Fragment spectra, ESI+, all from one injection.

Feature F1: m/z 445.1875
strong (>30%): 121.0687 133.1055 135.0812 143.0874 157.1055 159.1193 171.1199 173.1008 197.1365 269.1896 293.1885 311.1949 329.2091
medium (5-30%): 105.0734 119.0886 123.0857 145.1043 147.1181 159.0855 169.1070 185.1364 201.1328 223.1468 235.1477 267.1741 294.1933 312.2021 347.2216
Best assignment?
Low-mass fragments fit 147.1181 C11H15+, 143.0874 C11H11+. No formula scored well. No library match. Retention time: 190 s.

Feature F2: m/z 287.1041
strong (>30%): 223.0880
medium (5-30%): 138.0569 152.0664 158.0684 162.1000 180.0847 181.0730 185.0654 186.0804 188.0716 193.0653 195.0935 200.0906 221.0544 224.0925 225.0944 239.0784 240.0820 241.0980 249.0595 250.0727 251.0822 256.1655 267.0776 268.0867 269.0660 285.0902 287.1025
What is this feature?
Ranked ion formulas (unconfirmed): C15H15N2O4+, score 0.51. The first would be C15H14N2O4 as [M+H]+. Assuming C15H15N2O4+: peaks explained: 251.0822 C15H11N2O2+, 241.0980 C14H13N2O2+, 223.0880 C14H11N2O+, 195.0935 C13H11N2+, 193.0653 C14H9O+, 188.0716 C11H10NO2+, 138.0569 C7H8NO2+. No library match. Retention time: 159 s.

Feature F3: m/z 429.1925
strong (>30%): 119.0898 [C6H15S+] 121.0682 [C5H13OS+] 121.1049 123.0866 131.0889 [C7H15S+] 133.1055 [C7H17S+] 135.1198 145.1042 [C8H17S+] 147.1216 [C8H19S+] 149.1358 157.1050 [C9H17S+] 159.1185 [C12H15+] 161.1011 [C8H17OS+] 161.1308 171.1203 [C10H19S+] 173.1361 [C10H21S+] 175.1133 [C12H15O+] 187.1160 [C10H19OS+] 187.1526 [C11H23S+] 189.1293 [C13H17O+] 199.1484 [C15H19+] 253.1963 [C19H25+] 295.2031 313.2175 315.2264 331.2206 333.2437 [C21H33O3+ loss of O4S] 429.1973 [C21H33O7S+ precursor]
What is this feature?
C21H33O7S+; most likely C21H32O7S as [M+H]+. No structure assigned. Estimated probability 0.80. Retention time: 232 s.
Candidates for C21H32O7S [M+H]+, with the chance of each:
- CC12CCC(=O)C=C1CCC1C2C(O)CC2(C)C(C(CO)OS(=O)(=O)O)CCC12 (in silico) 0.11
- CC12CCC(=O)C=C1CCC1C2C(O)CC2(C)C(C(O)COS(=O)(=O)O)CCC12 (in silico) 0.04
- not listed 0.85

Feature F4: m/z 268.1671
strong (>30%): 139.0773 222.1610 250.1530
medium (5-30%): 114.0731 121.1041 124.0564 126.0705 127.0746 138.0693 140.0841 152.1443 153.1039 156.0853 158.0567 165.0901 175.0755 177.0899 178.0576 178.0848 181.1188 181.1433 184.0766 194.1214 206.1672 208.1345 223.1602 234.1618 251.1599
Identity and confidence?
C13H22N3O3+; most likely C13H21N3O3 as [M+H]+. No structure assigned. Retention time: 214 s.

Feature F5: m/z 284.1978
strong (>30%): 114.0701 206.1675 [C12H20N3+ loss of C2H6O3] 252.1712 [C13H22N3O2+ loss of CH4O]
medium (5-30%): 122.0746 139.1118 [C9H15O+] 168.0747 207.1605 207.1731 208.1419 226.1570 [C11H20N3O2+ loss of C3H6O] 234.1636 [C13H20N3O+ loss of CH6O2] 253.1758 266.1871 [C14H24N3O2+ loss of H2O] 284.1954 [C14H26N3O3+ precursor]
weak (<5%): 95.0866 115.0753 136.0926 150.0729 162.0887 163.1155 173.1336 178.0970 181.1338 [C10H17N2O+] 182.0954 183.1204 184.1060 201.1291 235.1633
Best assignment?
C14H26N3O3+; most likely C14H25N3O3 as [M+H]+. No structure assigned. Estimated probability 0.72. Retention time: 233 s.

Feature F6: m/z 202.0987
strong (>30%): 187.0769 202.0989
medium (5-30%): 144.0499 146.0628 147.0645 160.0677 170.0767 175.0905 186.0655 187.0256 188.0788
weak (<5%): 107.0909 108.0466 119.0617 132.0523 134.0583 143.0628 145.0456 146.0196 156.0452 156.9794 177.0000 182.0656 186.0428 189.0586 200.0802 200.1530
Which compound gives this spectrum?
Probably not a sample metabolite as such: calcium adduct ion, CaC7H18N2O2+. Estimated probability 0.53. Retention time: 164 s.

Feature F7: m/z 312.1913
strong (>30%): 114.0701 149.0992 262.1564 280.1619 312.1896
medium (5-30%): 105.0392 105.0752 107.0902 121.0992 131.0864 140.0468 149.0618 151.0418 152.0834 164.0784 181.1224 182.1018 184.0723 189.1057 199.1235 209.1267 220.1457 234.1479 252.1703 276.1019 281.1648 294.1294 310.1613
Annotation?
Precursor loses C2H4O2 to 252.1703. Low-mass fragments fit 131.0864 C10H11+. No formula scored well. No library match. Retention time: 183 s.

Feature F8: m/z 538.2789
strong (>30%): 148.0066 [C4H6NO3S+]
medium (5-30%): 126.0250 150.0031 337.2521 395.2571 413.2677 [C24H38NaO4+] 484.2498 502.2600 503.2703 518.2294 520.2639 536.2330 538.2850 [C26H45NNaO7S+ precursor]
weak (<5%): 149.0055 159.1178 161.1362 184.0793 199.1547 208.0656 338.2547 355.2689 396.2607 485.2585 519.2032 519.2323 520.2014 521.2886 522.2441
Identity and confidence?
C26H45NNaO7S+; most likely C26H45NO7S as [M+Na]+. No structure assigned. Class: Steroids and steroid derivatives. Estimated probability 0.95. Retention time: 234 s.
Candidates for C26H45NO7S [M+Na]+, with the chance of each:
- taurohyocholic acid, CC(CCC(=O)NCCS(=O)(=O)O)C1CCC2C3C(O)C(O)C4CC(O)CCC4(C)C3CCC12C 0.30
- CC(CCC(=O)NCCS(=O)(=O)O)C1CCC2C3C(O)CC4CC(O)CCC4(C)C3C(O)CC12C 0.04
- CC(CCC(=O)NCCS(=O)(=O)O)C1CCC2C3CC(O)C4CC(O)CCC4(C)C3CC(O)C12C 0.04
- not listed 0.62

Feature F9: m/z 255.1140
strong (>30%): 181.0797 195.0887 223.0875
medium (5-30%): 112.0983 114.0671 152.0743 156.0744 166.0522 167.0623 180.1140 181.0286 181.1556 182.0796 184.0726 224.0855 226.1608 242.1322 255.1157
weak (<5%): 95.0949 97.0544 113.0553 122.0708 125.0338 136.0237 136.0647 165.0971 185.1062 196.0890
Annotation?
Best ion formula, uncertain: C15H15N2O2+. A better scan would help confirm this. Retention time: 193 s.

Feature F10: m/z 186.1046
strong (>30%): 170.0739 [C10H8N3+ loss of CH4] 171.0814 186.1047 [C11H12N3+ precursor]
medium (5-30%): 103.0586 130.0685 143.0605 [C9H7N2+ loss of C2H5N] 144.0715 157.0766 [C10H9N2+ loss of CH3N] 159.0944 172.0833 184.0891
weak (<5%): 104.0649 115.0556 117.0578 118.0699 128.0547 129.0335 129.0591 131.0634 142.0668 145.0776 146.0615 155.0647 156.0702 158.0779 160.0782 160.0992 173.0797
Best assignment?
C11H12N3+; most likely C11H11N3 as [M+H]+. No structure assigned. Estimated probability 0.89. Retention time: 222 s.
Candidates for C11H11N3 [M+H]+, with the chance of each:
- N-methyl-5-phenylpyrimidin-2-amine, CNc1ncc(-c2ccccc2)cn1 0.38
- not listed 0.62

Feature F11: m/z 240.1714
strong (>30%): 137.1082 [C8H13N2+] 208.1466 [C11H18N3O+ loss of CH4O]
medium (5-30%): 114.0726 126.0268 126.0752 138.1081 143.0943 157.0929 180.0817 180.1364 180.1556 187.1458 [C9H19N2O2+ loss of C3H3N] 209.1438 211.0735 240.1686
weak (<5%): 104.0578 110.0615 [C6H8NO+] 119.0907 120.0803 [C8H10N+] 127.1154 140.0819 142.0830 153.0901 178.1062 200.0724 201.1441 222.1262 223.0947
Annotation?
C12H22N3O2+; most likely C12H21N3O2 as [M+H]+. No structure assigned. A better scan would help confirm this. Estimated probability 0.88. Retention time: 226 s.

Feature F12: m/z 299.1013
strong (>30%): 223.0883 [C14H11N2O+ loss of C2H4O3]
medium (5-30%): 114.0693 181.0766 [C12H9N2+] 193.0729 224.0895 239.0834 [C14H11N2O2+ loss of C2H4O2] 249.0680 [C15H9N2O2+ loss of CH6O2] 252.1660 270.1832 271.1125
weak (<5%): 99.0491 126.0241 141.0702 182.0908 195.0968 206.1670 211.0889 219.8779 225.1069 229.1065 232.1196 239.1475 241.1209 250.0695 267.0757 [C15H11N2O3+ loss of CH4O] 270.1523 281.0773 297.1624
Best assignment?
C16H15N2O4+; most likely C16H14N2O4 as [M+H]+. No structure assigned. Estimated probability 0.78. Retention time: 195 s.
Candidates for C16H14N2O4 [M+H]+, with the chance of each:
- O=C(O)COC(=O)CCc1nccc2c1[nH]c1ccccc12 (in silico) 0.11
- not listed 0.89

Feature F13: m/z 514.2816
strong (>30%): 126.0249 159.1176 [C12H15+] 199.1541 [C12H23S+] 208.0649 [C7H14NO4S+] 213.1664 [C16H21+] 227.1424 [C16H19O+] 307.2447 325.2533 [C23H33O+] 335.2348 353.2405 354.2455 388.2855 [C24H38NO3+] 460.2503 478.2624 [C26H40NO5S+ loss of 2 H2O]
medium (5-30%): 147.1199 [C8H19S+] 161.1283 171.1187 [C13H15+] 197.1357 [C12H21S+] 225.1602 317.2262 [C24H29+] 323.2336 337.2459 370.2632 [C20H36NO5+] 371.2260 371.2577 [C24H35O3+] 460.2197 495.2726 496.2695
What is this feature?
C26H44NO7S+; most likely C26H43NO7S as [M+H]+. No structure assigned. Estimated probability 0.91. Retention time: 216 s.
Candidates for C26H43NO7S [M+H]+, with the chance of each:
- CC(CCC(=O)NCCS(=O)(=O)O)C1CCC2C3C(O)CC4CC(O)CCC4(C)C3CC(=O)C12C 0.10
- CC(CCC(=O)NCCS(=O)(=O)O)C1CCC2C3C(=O)C(O)C4CC(O)CCC4(C)C3CCC12C (in silico) 0.09
- not listed 0.81

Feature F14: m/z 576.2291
strong (>30%): 213.1647 [C16H21+] 353.2461
medium (5-30%): 126.0253 131.0863 [C10H11+] 133.1047 [C7H17S+] 145.1043 [C8H17S+] 147.1169 [C11H15+] 157.1014 [C12H13+] 159.1190 [C12H15+] 197.1322 [C15H17+] 199.1516 [C12H23S+] 208.0647 [C7H14NO4S+] 209.1342 [C16H17+] 211.1476 [C16H19+] 212.1536 214.1712 225.1631 [C17H21+] 227.1838 [C14H27S+] 237.1648 [C18H21+] 255.1715 311.1272 [C19H19O4+] 317.2299 335.2345 337.2489 354.2510 451.2188 462.2649 478.2626
What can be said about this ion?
Best ion formula, uncertain: C26H42NO9S2+. Class: Steroids and steroid derivatives. Estimated probability 0.87. Retention time: 228 s.

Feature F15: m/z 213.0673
strong (>30%): 185.0711 [C11H9N2O+ loss of CO]
medium (5-30%): 115.0682 131.0959 140.0501 [C10H6N+ loss of C2H3NO2] 167.0284 167.0562 186.0823
weak (<5%): 113.0402 [C9H5+] 123.0831 126.1000 142.0639 167.0001
Best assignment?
C12H9N2O2+; most likely C12H8N2O2 as [M+H]+. No structure assigned. A better scan would help confirm this. Estimated probability 0.83. Retention time: 156 s.
Candidates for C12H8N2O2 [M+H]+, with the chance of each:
- 9H-pyrido[3,4-b]indole-3-carboxylic acid, O=C(O)c1cc2c(cn1)[nH]c1ccccc12 0.19
- 1,6-Phenazinediol, O=c1cccc2[nH]c3c(O)cccc3nc1-2 0.04
- not listed 0.77

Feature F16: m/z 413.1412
strong (>30%): 136.0652 162.0435 281.1015 [C10H13N6O4+]
medium (5-30%): 120.0762 125.0056 137.0656 163.0455 184.0743 331.2086
weak (<5%): 97.0298 97.0748 103.0635 114.0760 164.0589 170.0852 179.0305 241.9853 278.1336 300.0687 307.1700 308.1606 320.0580 380.2116
What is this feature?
Likely N6-Threonylcarbamoyladenosine, CC(O)C(NC(=O)Nc1ncnc2c1ncn2C1OC(CO)C(O)C1O)C(=O)O (C15H20N6O8, [M+H]+). Estimated probability 0.72. Retention time: 140 s.
Candidates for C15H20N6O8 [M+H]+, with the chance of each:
- N6-Threonylcarbamoyladenosine, CC(O)C(NC(=O)Nc1ncnc2c1ncn2C1OC(CO)C(O)C1O)C(=O)O 0.72
- not listed 0.28

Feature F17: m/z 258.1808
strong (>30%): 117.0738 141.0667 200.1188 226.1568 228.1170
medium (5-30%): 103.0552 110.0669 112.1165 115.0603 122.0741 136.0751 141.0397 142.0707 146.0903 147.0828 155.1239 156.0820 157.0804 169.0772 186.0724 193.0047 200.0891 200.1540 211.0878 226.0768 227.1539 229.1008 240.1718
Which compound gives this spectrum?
Precursor loses H2O to 240.1718, CH4O to 226.1568. Ranked ion formulas (unconfirmed): C12H24N3O3+, score 0.56. The first would be C12H23N3O3 as [M+H]+. Assuming C12H24N3O3+: peaks explained: 240.1718 C12H22N3O2+, 226.1568 C11H20N3O2+, 147.0828 C10H11O+, 141.0667 C6H9N2O2+, 136.0751 C8H10NO+, 103.0552 C8H7+. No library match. Retention time: 178 s.

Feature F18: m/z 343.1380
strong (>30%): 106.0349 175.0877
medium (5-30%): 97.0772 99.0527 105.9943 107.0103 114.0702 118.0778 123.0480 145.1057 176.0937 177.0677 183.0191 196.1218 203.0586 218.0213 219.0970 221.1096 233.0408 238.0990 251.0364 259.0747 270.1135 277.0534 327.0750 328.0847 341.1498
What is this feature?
Best ion formula, uncertain: C17H19N4O4+. A better scan would help confirm this. Some main peaks are unassigned, so the spectrum may be mixed. Retention time: 78 s.

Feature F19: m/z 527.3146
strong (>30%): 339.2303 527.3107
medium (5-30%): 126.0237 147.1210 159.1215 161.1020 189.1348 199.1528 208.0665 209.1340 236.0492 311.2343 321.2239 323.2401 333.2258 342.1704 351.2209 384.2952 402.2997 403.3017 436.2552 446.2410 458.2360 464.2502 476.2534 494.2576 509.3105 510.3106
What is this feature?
Precursor loses H2O to 509.3105, C3H9NO2 to 436.2552. Ranked ion formulas (unconfirmed): C27H47N2O6S+, score 0.23. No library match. Retention time: 211 s.

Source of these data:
Source given for the study: animalia
Mass spectrometer: maXis
Preparation in this study: Bile extracts, positive mode LC-MS/MS on a Bruker maXis instrument.
Sample: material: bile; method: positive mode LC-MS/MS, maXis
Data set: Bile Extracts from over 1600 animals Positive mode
